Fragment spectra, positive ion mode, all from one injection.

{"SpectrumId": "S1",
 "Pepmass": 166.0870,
 "peaks": {"166.0849": [32, "C9H12NO2+ (precursor)"], "149.0907": 6, "131.0439": 9, "130.9814": 5, "125.9844": 5, "122.0174": 4, "121.0842": 11, "120.0801": [100, "C8H10N+ phenylalanine immonium"], "120.0594": 6, "107.0497": [6, "C7H7O+ (loss of C2H5NO)"], "105.0685": 10, "103.0534": [12, "C8H7+ (loss of CH5NO2)"]}}
Interpretation: Likely Phenylalanine, NC(Cc1ccccc1)C(=O)O (C9H11NO2, [M+H]+). A better scan would help confirm this. Confidence 0.74. It comes off at 31 s.
Ranked candidates for C9H11NO2 [M+H]+: Phenylalanine, NC(Cc1ccccc1)C(=O)O 0.74 | something else 0.26

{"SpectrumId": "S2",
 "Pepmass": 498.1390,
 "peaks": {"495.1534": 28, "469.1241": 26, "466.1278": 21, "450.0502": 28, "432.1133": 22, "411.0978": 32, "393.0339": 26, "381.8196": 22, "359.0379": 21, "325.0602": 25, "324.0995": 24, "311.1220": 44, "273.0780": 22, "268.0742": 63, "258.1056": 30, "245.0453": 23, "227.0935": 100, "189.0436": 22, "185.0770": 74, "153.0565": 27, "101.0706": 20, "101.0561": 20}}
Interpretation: By mass alone: 101.0706 C4H9N2O+. It comes off at 117 s.

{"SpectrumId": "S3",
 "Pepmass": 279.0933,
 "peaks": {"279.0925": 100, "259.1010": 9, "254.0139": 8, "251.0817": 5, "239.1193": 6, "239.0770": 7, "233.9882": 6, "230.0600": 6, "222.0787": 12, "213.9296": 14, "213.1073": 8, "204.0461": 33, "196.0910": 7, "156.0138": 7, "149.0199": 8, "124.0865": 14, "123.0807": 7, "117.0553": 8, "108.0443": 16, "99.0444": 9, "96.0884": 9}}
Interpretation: By mass alone: 108.0443 C6H6NO+. It comes off at 126 s.

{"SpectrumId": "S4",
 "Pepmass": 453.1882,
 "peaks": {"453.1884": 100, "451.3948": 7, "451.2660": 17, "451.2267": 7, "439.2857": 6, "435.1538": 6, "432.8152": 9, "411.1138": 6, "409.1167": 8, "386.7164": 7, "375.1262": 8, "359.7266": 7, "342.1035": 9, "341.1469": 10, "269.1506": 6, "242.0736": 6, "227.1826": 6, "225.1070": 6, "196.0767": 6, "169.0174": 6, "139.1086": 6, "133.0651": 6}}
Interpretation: Best ion formula, uncertain: C24H30NaO7+. This ion alone may not settle the call. It comes off at 286 s.

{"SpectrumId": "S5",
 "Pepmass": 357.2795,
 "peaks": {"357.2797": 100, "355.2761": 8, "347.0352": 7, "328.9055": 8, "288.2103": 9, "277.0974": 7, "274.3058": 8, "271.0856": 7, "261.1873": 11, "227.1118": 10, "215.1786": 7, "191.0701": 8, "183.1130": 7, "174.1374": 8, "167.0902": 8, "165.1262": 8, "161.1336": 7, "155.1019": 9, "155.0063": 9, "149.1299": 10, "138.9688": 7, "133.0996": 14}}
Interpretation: Best ion formula, uncertain: C24H37O2+. A better scan would help confirm this. It comes off at 315 s.

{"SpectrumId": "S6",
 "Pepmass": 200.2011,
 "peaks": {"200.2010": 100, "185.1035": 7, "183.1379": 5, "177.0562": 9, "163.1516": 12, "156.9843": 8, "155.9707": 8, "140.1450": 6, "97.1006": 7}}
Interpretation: Best ion formula, uncertain: C12H26NO+. It comes off at 327 s.

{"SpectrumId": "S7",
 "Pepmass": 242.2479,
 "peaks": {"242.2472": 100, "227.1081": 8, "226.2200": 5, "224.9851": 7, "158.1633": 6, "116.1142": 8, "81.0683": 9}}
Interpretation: Best ion formula, uncertain: C15H32NO+. A better scan would help confirm this. It comes off at 394 s.

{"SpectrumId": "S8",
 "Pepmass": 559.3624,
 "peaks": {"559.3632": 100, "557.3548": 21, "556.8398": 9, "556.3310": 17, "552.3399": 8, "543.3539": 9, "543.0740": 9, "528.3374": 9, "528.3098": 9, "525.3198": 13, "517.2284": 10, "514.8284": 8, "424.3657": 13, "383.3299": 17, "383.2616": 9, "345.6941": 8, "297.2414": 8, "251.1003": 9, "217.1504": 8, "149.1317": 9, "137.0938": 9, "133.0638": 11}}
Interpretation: Best ion formula, uncertain: C33H51O7+. It comes off at 398 s.

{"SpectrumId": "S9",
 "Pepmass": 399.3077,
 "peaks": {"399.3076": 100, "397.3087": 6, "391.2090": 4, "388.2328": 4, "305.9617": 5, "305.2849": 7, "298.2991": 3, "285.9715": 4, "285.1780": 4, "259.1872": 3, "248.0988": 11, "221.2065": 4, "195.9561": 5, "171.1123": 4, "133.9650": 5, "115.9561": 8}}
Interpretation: Ion formula C21H44NaO5+; adduct and structure open. This ion alone may not settle the call. It comes off at 403 s.

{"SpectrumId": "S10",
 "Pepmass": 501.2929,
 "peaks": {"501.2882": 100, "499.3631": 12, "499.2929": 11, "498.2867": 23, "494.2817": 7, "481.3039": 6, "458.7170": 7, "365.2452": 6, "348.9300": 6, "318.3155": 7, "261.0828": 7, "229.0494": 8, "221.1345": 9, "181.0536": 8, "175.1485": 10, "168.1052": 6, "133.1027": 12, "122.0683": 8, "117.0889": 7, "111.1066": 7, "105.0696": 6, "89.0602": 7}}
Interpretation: By mass alone: 105.0696 C8H9+, 89.0602 C4H9O2+. It comes off at 409 s.

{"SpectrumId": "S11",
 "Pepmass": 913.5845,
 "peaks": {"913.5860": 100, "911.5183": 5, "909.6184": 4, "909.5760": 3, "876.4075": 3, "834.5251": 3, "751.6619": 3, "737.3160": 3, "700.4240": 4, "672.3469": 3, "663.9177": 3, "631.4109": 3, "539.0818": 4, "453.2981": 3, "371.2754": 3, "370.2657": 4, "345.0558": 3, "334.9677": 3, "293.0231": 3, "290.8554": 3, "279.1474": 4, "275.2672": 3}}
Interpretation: Best ion formula, uncertain: C44H90KO16+. This ion alone may not settle the call. It comes off at 410 s.

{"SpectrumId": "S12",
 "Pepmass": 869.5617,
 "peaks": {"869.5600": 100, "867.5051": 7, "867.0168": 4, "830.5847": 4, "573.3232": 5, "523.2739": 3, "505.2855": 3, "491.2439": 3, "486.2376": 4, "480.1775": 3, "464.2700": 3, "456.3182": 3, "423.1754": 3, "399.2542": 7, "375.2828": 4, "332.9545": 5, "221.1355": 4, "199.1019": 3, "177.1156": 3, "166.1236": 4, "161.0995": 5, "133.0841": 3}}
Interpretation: Best ion formula, uncertain: C42H86KO15+. This ion alone may not settle the call. It comes off at 410 s.

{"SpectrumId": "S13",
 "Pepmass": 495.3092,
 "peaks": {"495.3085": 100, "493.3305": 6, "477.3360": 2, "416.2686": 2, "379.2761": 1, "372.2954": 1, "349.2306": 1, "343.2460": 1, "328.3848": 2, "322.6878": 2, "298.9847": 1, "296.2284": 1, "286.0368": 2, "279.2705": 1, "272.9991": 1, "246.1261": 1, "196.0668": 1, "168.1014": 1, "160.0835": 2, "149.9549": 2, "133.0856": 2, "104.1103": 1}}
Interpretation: By mass alone: 133.0856 C6H13O3+. It comes off at 420 s.

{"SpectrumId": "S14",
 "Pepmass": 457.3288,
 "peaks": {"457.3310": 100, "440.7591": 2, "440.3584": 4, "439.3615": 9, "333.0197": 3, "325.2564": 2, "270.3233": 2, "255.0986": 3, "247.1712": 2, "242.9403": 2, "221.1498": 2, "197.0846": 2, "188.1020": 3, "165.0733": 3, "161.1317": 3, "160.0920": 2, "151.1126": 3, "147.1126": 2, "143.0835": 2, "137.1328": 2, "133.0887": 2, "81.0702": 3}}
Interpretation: By mass alone: 161.1317 C12H17+, 147.1126 C6H15N2O2+, 137.1328 C10H17+, 81.0702 C6H9+. It comes off at 476 s.

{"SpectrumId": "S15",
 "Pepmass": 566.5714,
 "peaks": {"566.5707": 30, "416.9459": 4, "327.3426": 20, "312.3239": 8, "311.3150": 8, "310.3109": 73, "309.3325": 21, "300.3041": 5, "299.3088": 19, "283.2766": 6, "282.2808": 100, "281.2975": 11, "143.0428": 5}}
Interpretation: Best ion formula, uncertain: C36H73N2O2+. What was isolated is the M+1 isotope of that ion. It comes off at 537 s.
